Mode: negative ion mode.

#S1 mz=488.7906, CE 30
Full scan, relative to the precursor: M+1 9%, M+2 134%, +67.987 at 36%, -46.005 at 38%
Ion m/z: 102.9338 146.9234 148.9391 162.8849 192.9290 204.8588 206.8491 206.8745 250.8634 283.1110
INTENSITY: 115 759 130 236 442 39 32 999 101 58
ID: Likely inorganic or metal-containing ion. Confidence 0.80. Eluted at 440 s.

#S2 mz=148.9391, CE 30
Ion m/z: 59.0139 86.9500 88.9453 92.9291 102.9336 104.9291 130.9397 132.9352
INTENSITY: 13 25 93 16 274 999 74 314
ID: Likely inorganic or metal-containing ion. Confidence 0.80. The spectrum may be mixed. Eluted at 441 s.

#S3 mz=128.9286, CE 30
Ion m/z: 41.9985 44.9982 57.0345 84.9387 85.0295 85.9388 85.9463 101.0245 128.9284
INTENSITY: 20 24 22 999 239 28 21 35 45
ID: Likely inorganic or metal-containing ion. Confidence 0.80. The spectrum may be mixed. Eluted at 441 s.

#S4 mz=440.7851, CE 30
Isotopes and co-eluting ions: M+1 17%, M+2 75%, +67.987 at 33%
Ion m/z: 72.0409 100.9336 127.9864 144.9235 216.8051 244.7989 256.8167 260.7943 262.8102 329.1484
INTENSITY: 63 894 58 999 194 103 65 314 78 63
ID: Likely inorganic or metal-containing ion. Confidence 0.80. Eluted at 442 s.

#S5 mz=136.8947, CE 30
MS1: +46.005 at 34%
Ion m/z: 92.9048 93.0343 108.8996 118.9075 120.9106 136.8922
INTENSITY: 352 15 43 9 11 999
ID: Likely inorganic or metal-containing ion. Confidence 0.80. Eluted at 441 s.

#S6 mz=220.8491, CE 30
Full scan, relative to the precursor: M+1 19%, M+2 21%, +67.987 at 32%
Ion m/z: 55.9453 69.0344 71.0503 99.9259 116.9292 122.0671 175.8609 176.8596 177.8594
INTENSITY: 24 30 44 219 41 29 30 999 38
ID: Likely inorganic or metal-containing ion. Confidence 0.80. Eluted at 442 s.

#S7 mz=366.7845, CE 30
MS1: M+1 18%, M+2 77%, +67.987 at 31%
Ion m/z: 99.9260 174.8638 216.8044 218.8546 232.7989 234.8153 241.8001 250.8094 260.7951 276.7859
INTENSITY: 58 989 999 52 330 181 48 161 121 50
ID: Likely inorganic or metal-containing ion. Confidence 0.80. Eluted at 441 s.

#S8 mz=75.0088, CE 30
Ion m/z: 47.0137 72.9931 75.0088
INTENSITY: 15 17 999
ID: Ion formula C2H3O3-; adduct and structure open. A better scan would help confirm this. Eluted at 443 s.

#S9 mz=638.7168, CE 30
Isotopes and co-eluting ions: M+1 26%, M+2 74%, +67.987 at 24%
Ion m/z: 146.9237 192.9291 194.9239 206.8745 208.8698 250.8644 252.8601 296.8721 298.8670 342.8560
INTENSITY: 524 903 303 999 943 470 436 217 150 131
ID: Likely inorganic or metal-containing ion. Confidence 0.80. Eluted at 441 s.

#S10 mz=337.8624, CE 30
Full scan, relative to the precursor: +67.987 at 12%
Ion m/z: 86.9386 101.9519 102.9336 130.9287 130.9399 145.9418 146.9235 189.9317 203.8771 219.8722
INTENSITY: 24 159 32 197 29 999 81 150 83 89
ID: Likely inorganic or metal-containing ion. Confidence 0.80. Eluted at 442 s.

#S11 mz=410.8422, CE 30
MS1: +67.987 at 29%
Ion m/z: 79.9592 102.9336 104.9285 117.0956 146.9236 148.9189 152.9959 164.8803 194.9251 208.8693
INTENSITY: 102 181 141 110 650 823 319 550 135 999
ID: Likely inorganic or metal-containing ion. Confidence 0.80. Eluted at 441 s.

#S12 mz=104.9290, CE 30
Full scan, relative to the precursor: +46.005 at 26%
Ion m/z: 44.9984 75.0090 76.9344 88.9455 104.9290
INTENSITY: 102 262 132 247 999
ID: Likely inorganic or metal-containing ion. A better scan would help confirm this. Confidence 0.78. Eluted at 440 s.

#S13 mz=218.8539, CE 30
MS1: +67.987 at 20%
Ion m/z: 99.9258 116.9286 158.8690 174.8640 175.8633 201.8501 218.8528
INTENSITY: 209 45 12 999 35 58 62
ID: Likely inorganic or metal-containing ion. Confidence 0.80. Eluted at 442 s.

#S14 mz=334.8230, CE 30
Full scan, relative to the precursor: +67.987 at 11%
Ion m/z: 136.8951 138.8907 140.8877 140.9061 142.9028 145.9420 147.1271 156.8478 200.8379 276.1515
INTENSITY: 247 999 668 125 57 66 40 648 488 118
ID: Likely inorganic or metal-containing ion. Confidence 0.80. Eluted at 441 s.

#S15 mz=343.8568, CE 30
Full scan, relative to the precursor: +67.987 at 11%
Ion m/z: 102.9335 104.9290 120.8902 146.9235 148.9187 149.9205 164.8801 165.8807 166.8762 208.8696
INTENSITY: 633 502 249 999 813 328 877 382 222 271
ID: Likely inorganic or metal-containing ion. Confidence 0.80. Eluted at 441 s.

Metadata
Source: Lacticaseibacillus casei
Instrument: Thermo Orbitrap Exploris 120
Time: 2 hours
Treatment: hydrogen peroxide oxidative stress
Genotype: wild type
Medium: MRS
Method: negative ion mode, reversed phase
Material: bacterial cells
Dose: 1.5 mM
Dataset: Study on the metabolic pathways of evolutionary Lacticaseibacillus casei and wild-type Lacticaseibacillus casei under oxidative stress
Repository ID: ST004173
